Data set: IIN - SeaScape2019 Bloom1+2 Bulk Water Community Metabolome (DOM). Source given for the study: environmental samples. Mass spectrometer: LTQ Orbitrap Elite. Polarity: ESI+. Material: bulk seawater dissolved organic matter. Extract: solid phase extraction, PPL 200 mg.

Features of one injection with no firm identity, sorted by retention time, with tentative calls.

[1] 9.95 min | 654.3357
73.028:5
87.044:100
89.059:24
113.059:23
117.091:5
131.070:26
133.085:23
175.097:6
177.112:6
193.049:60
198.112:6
Fragments with one fitting formula: 133.085 C6H13O3+, 131.070 C6H11O3+, 113.059 C6H9O2+, 89.059 C4H9O2+, 87.044 C4H7O2+. Often a marker: 133.085 (polyethylene glycol unit), 89.059 (polyethylene glycol unit); isomers are possible.

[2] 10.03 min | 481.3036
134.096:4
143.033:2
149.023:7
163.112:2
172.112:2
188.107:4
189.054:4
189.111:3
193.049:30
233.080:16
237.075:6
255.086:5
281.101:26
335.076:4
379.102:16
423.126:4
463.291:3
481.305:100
Fragments with one fitting formula: 172.112 C12H14N+, 163.112 C11H15O+, 143.033 C6H7O4+, 134.096 C9H12N+.

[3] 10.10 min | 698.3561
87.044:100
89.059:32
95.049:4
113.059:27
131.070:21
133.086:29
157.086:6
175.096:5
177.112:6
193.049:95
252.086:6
Likely formula C31H52O16 ([M+NH4]+, ion C31H56NO16+). Likely class: Benzene and substituted derivatives.
Annotated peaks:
252.086 C12H14NO5+
193.049 C10H9O4+
177.112 C8H17O4+
175.096 C8H15O4+
157.086 C8H13O3+
133.086 C6H13O3+
131.070 C6H11O3+
113.059 C6H9O2+
95.049 C6H7O+
89.059 C4H9O2+
87.044 C4H7O2+

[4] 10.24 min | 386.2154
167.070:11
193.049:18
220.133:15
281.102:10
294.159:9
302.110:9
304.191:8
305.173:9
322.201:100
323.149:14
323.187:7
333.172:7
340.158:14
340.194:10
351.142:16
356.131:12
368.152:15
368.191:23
Ion formula probably C19H32NO7+.
Annotated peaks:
323.149 C17H23O6+
322.201 C18H28NO4+
304.191 C18H26NO3+
220.133 C13H18NO2+
193.049 C10H9O4+
167.070 C9H11O3+

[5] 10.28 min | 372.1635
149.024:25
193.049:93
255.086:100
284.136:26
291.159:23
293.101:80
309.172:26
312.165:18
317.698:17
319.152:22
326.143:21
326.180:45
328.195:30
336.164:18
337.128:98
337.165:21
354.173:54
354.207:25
Ion formula probably C17H26NO8+.

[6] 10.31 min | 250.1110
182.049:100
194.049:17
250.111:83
Likely N-(3-methylbut-2-enyl)-2-methylsulfanyl-7H-purin-6-amine, CSc1nc(NCC=C(C)C)c2[nH]cnc2n1 (C11H15N5S, [M+H]+). Likely class: Imidazopyrimidines.
Annotated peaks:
250.111 C11H16N5S+ precursor
194.049 C7H8N5S+
182.049 C6H8N5S+
Ranked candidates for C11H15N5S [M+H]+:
N-(3-methylbut-2-enyl)-2-methylsulfanyl-7H-purin-6-amine, CSc1nc(NCC=C(C)C)c2[nH]cnc2n1, p=0.74
not listed, p=0.26

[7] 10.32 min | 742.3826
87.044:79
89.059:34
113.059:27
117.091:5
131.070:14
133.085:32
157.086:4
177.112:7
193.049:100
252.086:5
Likely formula C33H56O17 ([M+NH4]+, ion C33H60NO17+).
Annotated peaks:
252.086 C12H14NO5+
193.049 C10H9O4+
177.112 C8H17O4+
157.086 C8H13O3+
133.085 C6H13O3+
131.070 C6H11O3+
117.091 C6H13O2+
113.059 C6H9O2+
89.059 C4H9O2+
87.044 C4H7O2+

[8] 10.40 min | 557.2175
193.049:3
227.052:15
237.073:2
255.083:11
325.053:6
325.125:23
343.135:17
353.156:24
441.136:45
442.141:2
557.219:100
Likely formula C24H38O13 ([M+Na]+, ion C24H38NaO13+).
Annotated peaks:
557.219 C24H38NaO13+ precursor
441.136 C18H26NaO11+
353.156 C16H26NaO7+
343.135 C14H24NaO8+
325.125 C14H22NaO7+
325.053 C12H14NaO9+
255.083 C10H16NaO6+
237.073 C10H14NaO5+
227.052 C8H12NaO6+
193.049 C10H9O4+

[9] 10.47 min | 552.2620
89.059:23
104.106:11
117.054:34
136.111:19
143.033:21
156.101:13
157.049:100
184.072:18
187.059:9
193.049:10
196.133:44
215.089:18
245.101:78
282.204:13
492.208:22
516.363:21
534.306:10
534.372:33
Ion formula probably C24H42NO13+.
Annotated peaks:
245.101 C11H17O6+
196.133 C11H18NO2+
193.049 C10H9O4+
187.059 C8H11O5+
184.072 C9H12O4+•
157.049 C7H9O4+
156.101 C8H14NO2+
143.033 C6H7O4+
136.111 C9H14N+
117.054 C5H9O3+
104.106 C5H14NO+
89.059 C4H9O2+

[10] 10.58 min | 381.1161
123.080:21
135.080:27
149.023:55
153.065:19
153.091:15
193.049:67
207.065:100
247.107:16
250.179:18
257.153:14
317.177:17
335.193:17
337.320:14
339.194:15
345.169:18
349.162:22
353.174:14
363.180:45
Ion formula probably C18H21O9+.
Annotated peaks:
207.065 C11H11O4+
193.049 C10H9O4+
153.091 C9H13O2+
149.023 C8H5O3+
135.080 C9H11O+
123.080 C8H11O+

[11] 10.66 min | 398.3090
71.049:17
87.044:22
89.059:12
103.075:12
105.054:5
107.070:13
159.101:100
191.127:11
Ion formula probably C19H44NO7+.
Annotated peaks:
191.127 C9H19O4+
159.101 C8H15O3+
107.070 C4H11O3+
105.054 C4H9O3+
103.075 C5H11O2+
89.059 C4H9O2+
87.044 C4H7O2+
71.049 C4H7O+

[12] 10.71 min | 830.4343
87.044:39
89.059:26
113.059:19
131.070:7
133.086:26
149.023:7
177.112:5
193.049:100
Fragments with one fitting formula: 133.086 C6H13O3+, 131.070 C6H11O3+, 113.059 C6H9O2+, 89.059 C4H9O2+, 87.044 C4H7O2+. Often a marker: 133.086 (polyethylene glycol unit), 89.059 (polyethylene glycol unit); isomers are possible.

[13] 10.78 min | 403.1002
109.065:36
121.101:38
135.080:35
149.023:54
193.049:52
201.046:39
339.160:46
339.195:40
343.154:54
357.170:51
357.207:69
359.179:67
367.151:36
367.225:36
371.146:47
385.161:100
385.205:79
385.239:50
Ion formula probably C20H19O9+. This scan alone may not settle the call.

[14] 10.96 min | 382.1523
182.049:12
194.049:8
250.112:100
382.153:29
Likely CSc1nc(NCC=C(C)C)c2ncn(C3OC(CO)C(O)C3O)c2n1 (C16H23N5O4S, [M+H]+). Likely class: Purine nucleosides.
Annotated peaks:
382.153 C16H24N5O4S+ precursor
250.112 C11H16N5S+
194.049 C7H8N5S+
182.049 C6H8N5S+
Ranked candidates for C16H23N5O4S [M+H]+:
CSc1nc(NCC=C(C)C)c2ncn(C3OC(CO)C(O)C3O)c2n1, p=0.73
not listed, p=0.27

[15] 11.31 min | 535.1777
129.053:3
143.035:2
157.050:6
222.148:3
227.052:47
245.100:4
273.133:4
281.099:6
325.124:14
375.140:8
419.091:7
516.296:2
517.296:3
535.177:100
Ion formula probably C24H32NaO12+.
Annotated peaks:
535.177 C24H32NaO12+ precursor
375.140 C18H24NaO7+
325.124 C14H22NaO7+
281.099 C12H18NaO6+
273.133 C13H21O6+
227.052 C8H12NaO6+
157.050 C7H9O4+
129.053 C4H10NaO3+

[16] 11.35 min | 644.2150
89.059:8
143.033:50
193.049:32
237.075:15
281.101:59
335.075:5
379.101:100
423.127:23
Tentatively O=C(O)C=CC(=O)OCCOCCOCCOC(=O)c1ccc(C(=O)OCCOCCOCCOC(=O)C=CC(=O)O)cc1 or a related isomer (C28H34O16, [M+NH4]+). Likely class: Carboxylic acids and derivatives.
Annotated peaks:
423.127 C20H23O10+
379.101 C18H19O9+
335.075 C16H15O8+
281.101 C14H17O6+
237.075 C12H13O5+
193.049 C10H9O4+
143.033 C6H7O4+
89.059 C4H9O2+

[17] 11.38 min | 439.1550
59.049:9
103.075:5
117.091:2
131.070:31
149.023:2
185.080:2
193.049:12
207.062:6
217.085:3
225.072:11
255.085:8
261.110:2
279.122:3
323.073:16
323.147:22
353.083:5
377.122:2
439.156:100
Ion formula probably C19H28NaO10+.
Annotated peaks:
439.156 C19H28NaO10+ precursor
353.083 C14H18NaO9+
323.147 C17H23O6+
323.073 C13H16NaO8+
279.122 C15H19O5+
261.110 C15H17O4+
255.085 C12H15O6+
225.072 C9H14NaO5+
217.085 C13H13O3+
207.062 C9H12NaO4+
193.049 C10H9O4+
185.080 C9H13O4+
149.023 C8H5O3+
131.070 C6H11O3+
117.091 C6H13O2+
103.075 C5H11O2+
59.049 C3H7O+

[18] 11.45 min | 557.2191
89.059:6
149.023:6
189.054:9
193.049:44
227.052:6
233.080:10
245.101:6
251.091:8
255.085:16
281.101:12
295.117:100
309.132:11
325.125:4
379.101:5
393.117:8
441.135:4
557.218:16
Formula candidates: C26H37O13+ (89% of fragment height). The first would be C26H36O13 as [M+H]+. Assuming C26H37O13+: peaks explained: 393.117 C19H21O9+, 379.101 C18H19O9+, 309.132 C16H21O6+, 295.117 C15H19O6+, 281.101 C14H17O6+, 255.085 C12H15O6+, 251.091 C13H15O5+, 245.101 C11H17O6+, 233.080 C13H13O4+, 193.049 C10H9O4+, 189.054 C11H9O3+, 149.023 C8H5O3+, 89.059 C4H9O2+.

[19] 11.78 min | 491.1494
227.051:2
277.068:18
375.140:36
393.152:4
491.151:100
Likely formula C22H28O11 ([M+Na]+, ion C22H28NaO11+).
Annotated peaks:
491.151 C22H28NaO11+ precursor
393.152 C20H25O8+
375.140 C18H24NaO7+
277.068 C12H14NaO6+
227.051 C8H12NaO6+

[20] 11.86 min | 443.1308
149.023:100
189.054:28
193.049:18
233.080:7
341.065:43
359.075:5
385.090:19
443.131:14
Ion formula probably C23H23O9+.
Annotated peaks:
443.131 C23H23O9+ precursor
385.090 C20H17O8+
359.075 C18H15O8+
341.065 C18H13O7+
233.080 C13H13O4+
193.049 C10H9O4+
189.054 C11H9O3+
149.023 C8H5O3+

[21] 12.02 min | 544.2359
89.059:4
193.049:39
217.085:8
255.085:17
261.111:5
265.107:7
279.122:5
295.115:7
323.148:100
Likely formula C25H34O12 ([M+NH4]+, ion C25H38NO12+).
Annotated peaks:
323.148 C17H23O6+
279.122 C15H19O5+
265.107 C14H17O5+
261.111 C15H17O4+
255.085 C12H15O6+
217.085 C13H13O3+
193.049 C10H9O4+
89.059 C4H9O2+

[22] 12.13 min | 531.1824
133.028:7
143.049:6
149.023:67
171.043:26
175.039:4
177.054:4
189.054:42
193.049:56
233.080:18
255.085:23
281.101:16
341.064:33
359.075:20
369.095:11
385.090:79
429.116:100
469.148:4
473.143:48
Ion formula probably C27H31O11+.
Annotated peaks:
473.143 C24H25O10+
469.148 C25H25O9+
429.116 C22H21O9+
385.090 C20H17O8+
369.095 C20H17O7+
359.075 C18H15O8+
341.064 C18H13O7+
281.101 C14H17O6+
255.085 C12H15O6+
233.080 C13H13O4+
193.049 C10H9O4+
189.054 C11H9O3+
177.054 C10H9O3+
175.039 C10H7O3+
171.043 C11H7O2+
149.023 C8H5O3+
143.049 C10H7O+
133.028 C8H5O2+

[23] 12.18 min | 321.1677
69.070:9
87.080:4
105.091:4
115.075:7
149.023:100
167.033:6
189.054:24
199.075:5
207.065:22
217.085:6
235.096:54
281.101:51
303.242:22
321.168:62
Ion formula probably C18H25O5+.
Annotated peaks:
321.168 C18H25O5+ precursor
235.096 C13H15O4+
217.085 C13H13O3+
207.065 C11H11O4+
189.054 C11H9O3+
167.033 C8H7O4+
149.023 C8H5O3+
115.075 C6H11O2+
105.091 C5H13O2+
87.080 C5H11O+
69.070 C5H9+
Ranked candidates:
bis(3-hydroxy-2,2-dimethylpropyl) benzene-1,2-dicarboxylate, CC(C)(CO)COC(=O)c1ccccc1C(=O)OCC(C)(C)CO as [M+H-H2O]+, p=0.06
O=C1OCCCCCOCCCCCOC(=O)c2ccccc21 as [M+H]+ (in silico), p=0.04
not listed, p=0.90

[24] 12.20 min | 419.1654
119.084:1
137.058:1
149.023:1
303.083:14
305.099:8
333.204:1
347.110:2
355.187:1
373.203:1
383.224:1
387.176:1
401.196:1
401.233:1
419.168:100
Likely formula C20H28O8 ([M+Na]+, ion C20H28NaO8+).
Annotated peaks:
419.168 C20H28NaO8+ precursor
347.110 C16H20NaO7+
305.099 C14H18NaO6+
303.083 C14H16NaO6+
149.023 C8H5O3+
119.084 C9H11+

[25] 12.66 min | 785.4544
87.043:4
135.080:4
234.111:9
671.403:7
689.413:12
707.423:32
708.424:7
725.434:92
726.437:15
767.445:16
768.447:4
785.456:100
Mass differences fit H2O to 767.445, C2H4O2 to 725.434.
